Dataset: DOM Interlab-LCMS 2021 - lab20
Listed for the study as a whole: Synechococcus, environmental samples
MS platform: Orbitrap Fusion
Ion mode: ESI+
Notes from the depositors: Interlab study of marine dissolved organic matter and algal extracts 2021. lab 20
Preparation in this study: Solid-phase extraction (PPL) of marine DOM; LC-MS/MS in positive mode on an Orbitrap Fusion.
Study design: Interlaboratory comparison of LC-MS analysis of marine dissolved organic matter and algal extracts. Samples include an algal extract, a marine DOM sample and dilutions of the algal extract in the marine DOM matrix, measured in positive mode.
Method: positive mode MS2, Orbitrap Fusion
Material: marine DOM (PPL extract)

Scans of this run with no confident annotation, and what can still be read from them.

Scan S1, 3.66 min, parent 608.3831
peak 133.085 / 100 C6H13O3+ (*CCOCCOCCO); peak 591.355 / 99 C26H55O14+ loss of NH3; peak 608.382 / 51 precursor; peak 177.111 / 46 C8H17O4+ (*CCOCCOCCOCCO); peak 221.137 / 11 C10H21O5+ (*CCOCCOCCOCCOCCO); peak 283.173 / 8 C12H27O7+ (*OCCOCCOCCOCCOCCOCCO); peak 175.095 / 6 C8H15O4+; peak 131.069 / 5 C6H11O3+; peak 327.199 / 5 C14H31O8+ (*OCCOCCOCCOCCOCCOCCOCCO); peak 547.329 / 5 C24H51O13+ (*OCCOCCOCCOCCOCCOCCOCCOCCOCCOCCOCCOCCO); peak 309.189 / 5 C14H29O7+ (*CCOCCOCCOCCOCCOCCOCCO); peak 503.302 / 4 C22H47O12+ (*OCCOCCOCCOCCOCCOCCOCCOCCOCCOCCOCCO)
Annotation: [M+NH4]+ of C26H54O14, probably HO-PEG13-OH, OCCOCCOCCOCCOCCOCCOCCOCCOCCOCCOCCOCCOCCO.
Candidates for C26H54O14 [M+NH4]+, with the chance of each: HO-PEG13-OH, OCCOCCOCCOCCOCCOCCOCCOCCOCCOCCOCCOCCOCCO 0.83; something else 0.17

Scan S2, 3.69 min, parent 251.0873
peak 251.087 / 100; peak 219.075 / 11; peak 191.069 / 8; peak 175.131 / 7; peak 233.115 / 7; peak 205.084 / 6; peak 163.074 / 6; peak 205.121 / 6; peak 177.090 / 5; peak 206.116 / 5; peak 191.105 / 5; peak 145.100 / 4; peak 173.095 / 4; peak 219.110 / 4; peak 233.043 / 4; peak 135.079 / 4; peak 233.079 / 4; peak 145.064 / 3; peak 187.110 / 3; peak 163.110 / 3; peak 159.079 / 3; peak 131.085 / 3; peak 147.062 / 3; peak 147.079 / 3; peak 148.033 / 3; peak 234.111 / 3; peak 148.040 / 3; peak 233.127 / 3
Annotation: The ion is C11H16NaO5+. This ion alone may not settle the call.

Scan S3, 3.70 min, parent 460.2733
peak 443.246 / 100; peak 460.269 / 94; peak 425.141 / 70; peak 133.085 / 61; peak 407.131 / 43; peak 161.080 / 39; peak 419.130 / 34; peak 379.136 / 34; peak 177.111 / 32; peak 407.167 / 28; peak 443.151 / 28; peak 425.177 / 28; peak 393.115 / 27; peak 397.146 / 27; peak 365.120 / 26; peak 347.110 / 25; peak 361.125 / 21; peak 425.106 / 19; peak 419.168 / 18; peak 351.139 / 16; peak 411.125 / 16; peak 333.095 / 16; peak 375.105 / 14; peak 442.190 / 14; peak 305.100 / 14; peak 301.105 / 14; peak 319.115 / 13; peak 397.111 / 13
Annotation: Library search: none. Formula: undetermined. Losses from the precursor: NH3 to 443.246. Fragments with one fitting formula: 161.080 C7H13O4+, 133.085 C6H13O3+. Possible markers: 133.085 (polyethylene glycol unit).
